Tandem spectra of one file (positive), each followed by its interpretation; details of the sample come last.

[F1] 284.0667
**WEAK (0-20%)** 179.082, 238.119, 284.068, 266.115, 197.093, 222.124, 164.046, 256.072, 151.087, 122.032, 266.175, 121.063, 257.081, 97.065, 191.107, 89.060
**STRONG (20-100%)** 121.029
Ion formula probably C14H10N3O4+. This ion alone may not settle the call. (p = 0.70). RT 664 s.
Annotated peaks: 284.068 C14H10N3O4+ (precursor); 121.029 C7H5O2+

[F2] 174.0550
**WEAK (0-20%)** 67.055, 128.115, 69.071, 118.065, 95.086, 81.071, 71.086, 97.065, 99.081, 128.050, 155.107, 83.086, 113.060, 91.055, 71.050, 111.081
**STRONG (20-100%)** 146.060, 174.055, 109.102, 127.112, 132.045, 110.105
Composition C10H8NO2+; not identified further. This ion alone may not settle the call. RT 689 s.

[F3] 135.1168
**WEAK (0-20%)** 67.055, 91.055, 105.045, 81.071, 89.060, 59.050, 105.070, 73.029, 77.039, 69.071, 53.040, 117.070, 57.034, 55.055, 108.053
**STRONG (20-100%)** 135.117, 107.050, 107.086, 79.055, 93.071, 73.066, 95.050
Composition C10H15+; not identified further. Possibly formed in the source. (p = 1.00). RT 604 s.
Annotated peaks: 135.117 C10H15+ (precursor); 107.086 C8H11+; 105.070 C8H9+; 93.071 C7H9+; 91.055 C7H7+; 81.071 C6H9+; 79.055 C6H7+; 77.039 C6H5+; 69.071 C5H9+; 67.055 C5H7+

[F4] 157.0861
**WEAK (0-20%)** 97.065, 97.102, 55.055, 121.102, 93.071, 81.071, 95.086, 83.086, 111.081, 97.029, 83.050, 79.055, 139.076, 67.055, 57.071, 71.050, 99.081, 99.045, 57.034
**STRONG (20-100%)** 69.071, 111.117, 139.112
Ion C8H13O3+, likely [M+H]+ of C8H12O3; structure open. (p = 0.74). RT 713 s.
Annotated peaks: 111.081 C7H11O+; 97.065 C6H9O+; 97.029 C5H5O2+; 95.086 C7H11+; 93.071 C7H9+; 83.086 C6H11+; 81.071 C6H9+; 69.071 C5H9+; 55.055 C4H7+

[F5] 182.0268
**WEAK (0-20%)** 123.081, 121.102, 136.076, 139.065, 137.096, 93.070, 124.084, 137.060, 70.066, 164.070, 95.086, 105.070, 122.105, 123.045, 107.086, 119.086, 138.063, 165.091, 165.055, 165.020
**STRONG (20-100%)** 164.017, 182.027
Precursor loses H2O to 164.017. Ranked ion formulas (unconfirmed): C8H8NO2S+, score 0.77. RT 632 s.

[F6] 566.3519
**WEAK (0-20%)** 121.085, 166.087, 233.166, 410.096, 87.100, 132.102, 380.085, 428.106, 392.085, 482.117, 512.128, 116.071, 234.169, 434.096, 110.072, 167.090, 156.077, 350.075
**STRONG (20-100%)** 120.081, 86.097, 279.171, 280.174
Small ions: 120.081 C8H10N+, 86.097 C5H12N+. Possible markers: 120.081 (phenylalanine immonium), 86.097 (leucine or isoleucine immonium). RT 585 s.

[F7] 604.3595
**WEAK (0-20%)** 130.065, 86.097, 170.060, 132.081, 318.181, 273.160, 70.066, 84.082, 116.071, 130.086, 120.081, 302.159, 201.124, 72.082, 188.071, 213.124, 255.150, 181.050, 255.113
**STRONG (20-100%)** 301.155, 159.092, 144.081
Small ions: 159.092 C10H11N2+, 144.081 C10H10N+, 132.081 C9H10N+, 130.065 C9H8N+, 86.097 C5H12N+, 70.066 C4H8N+. Possible markers: 159.092 (tryptophan immonium). Ranked ion formulas (unconfirmed): C32H50N3O8+, score 0.18. RT 585 s.

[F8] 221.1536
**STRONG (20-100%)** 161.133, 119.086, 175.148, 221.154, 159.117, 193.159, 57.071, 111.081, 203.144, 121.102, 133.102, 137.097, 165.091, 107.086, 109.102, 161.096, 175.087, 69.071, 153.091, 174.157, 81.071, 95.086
The ion at 111.081 would be the monomer if this is a proton-bound dimer. Precursor loses H2O to 203.144, CO to 193.159, CH2O2 to 175.148, C2H4O2 to 161.133. Small ions: 161.133 C12H17+, 159.117 C12H15+, 133.102 C10H13+, 121.102 C9H13+, 119.086 C9H11+, 111.081 C7H11O+, 109.102 C8H13+, 107.086 C8H11+, 95.086 C7H11+, 81.071 C6H9+, 69.071 C5H9+, 57.071 C4H9+. RT 584 s.

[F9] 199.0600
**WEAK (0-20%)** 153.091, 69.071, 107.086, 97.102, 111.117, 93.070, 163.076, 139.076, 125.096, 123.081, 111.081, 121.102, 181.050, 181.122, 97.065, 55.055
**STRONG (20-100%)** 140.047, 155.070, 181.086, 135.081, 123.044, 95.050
[M+H]+ of C9H10O5; best candidate, uncertain: Syringic acid, COc1cc(C(=O)O)cc(OC)c1O. (p = 0.58). RT 621 s.
Possible structures for C9H10O5 [M+H]+ (probability): Syringic acid, COc1cc(C(=O)O)cc(OC)c1O (58%); 3-Hydroxy-4,5-dimethoxybenzoic acid, COc1cc(C(=O)O)cc(O)c1OC (18%); other (24%)
Annotated peaks: 181.050 C9H9O4+; 155.070 C8H11O3+; 140.047 C7H8O3+•; 123.044 C7H7O2+; 111.081 C7H11O+; 97.065 C6H9O+; 95.050 C6H7O+; 93.070 C7H9+; 69.071 C5H9+; 55.055 C4H7+

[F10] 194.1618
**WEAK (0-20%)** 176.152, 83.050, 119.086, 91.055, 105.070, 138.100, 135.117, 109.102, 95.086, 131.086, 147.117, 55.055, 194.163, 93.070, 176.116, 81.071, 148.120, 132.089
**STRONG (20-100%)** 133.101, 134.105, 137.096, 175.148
Ion C13H21O+, likely [M+H]+ of C13H20O; structure open. The selected precursor is its M+1 isotope peak. (p = 0.75). RT 596 s.

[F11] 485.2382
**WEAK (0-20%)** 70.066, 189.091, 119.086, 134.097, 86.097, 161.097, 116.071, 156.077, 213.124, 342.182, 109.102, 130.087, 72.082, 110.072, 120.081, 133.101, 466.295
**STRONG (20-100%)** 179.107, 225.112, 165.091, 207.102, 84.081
Small ions: 156.077 C6H10N3O2+, 134.097 C9H12N+, 119.086 C9H11+, 116.071 C5H10NO2+, 110.072 C5H8N3+, 109.102 C8H13+, 86.097 C5H12N+, 84.081 C5H10N+, 72.082 C4H10N+, 70.066 C4H8N+. Possible markers: 84.081 (lysine or pipecolate immonium), 70.066 (proline immonium). RT 621 s.

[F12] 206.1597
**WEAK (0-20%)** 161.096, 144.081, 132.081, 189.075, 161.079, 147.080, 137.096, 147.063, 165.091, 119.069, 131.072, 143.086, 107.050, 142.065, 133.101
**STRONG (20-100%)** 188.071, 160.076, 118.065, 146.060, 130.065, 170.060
No annotation. RT 655 s.

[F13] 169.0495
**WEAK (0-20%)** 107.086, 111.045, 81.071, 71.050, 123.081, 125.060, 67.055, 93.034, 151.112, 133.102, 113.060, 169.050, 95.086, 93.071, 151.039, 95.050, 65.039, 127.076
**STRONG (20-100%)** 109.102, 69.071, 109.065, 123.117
Ion C8H9O4+, likely [M+H]+ of C8H8O4; structure open. (p = 0.94). RT 685 s.
Annotated peaks: 169.050 C8H9O4+ (precursor); 151.039 C8H7O3+; 125.060 C7H9O2+; 113.060 C6H9O2+; 111.045 C6H7O2+; 95.050 C6H7O+; 93.034 C6H5O+; 81.071 C6H9+; 71.050 C4H7O+; 69.071 C5H9+; 67.055 C5H7+

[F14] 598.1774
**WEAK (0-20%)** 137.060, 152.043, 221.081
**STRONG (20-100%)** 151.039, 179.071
Ion formula probably C26H32NO15+. (p = 0.74). RT 746 s.
Annotated peaks: 179.071 C10H11O3+; 151.039 C8H7O3+; 137.060 C8H9O2+

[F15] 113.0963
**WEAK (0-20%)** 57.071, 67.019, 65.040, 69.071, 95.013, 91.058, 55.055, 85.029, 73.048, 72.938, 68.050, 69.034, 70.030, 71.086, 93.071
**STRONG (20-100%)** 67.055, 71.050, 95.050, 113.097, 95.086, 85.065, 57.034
Ion C7H13O+, likely [M+H]+ of C7H12O; structure open. (p = 0.77). RT 669 s.
Possible structures for C7H12O [M+H]+ (probability): 4-Heptenal, CCC=CCCC=O (8%); 1-Hepten-3-one, C=CC(=O)CCCC (4%); 3-ethylpenta-1,4-dien-3-ol, C=CC(O)(C=C)CC (4%); 1,6-Heptadien-4-ol, C=CCC(O)CC=C (3%); other (81%)
Annotated peaks: 113.097 C7H13O+ (precursor); 95.086 C7H11+; 85.065 C5H9O+; 71.050 C4H7O+; 69.071 C5H9+; 67.055 C5H7+; 65.040 C5H5+; 57.071 C4H9+; 57.034 C3H5O+; 55.055 C4H7+

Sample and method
Source: Mus musculus
Mass spectrometer: Q-Exactive
Study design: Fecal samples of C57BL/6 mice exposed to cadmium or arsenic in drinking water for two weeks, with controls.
Sample: medium: drinking water; time: 2 weeks exposure; method: nanoLC Q-Exactive positive DDA; strain: C57BL/6; material: feces
Dataset: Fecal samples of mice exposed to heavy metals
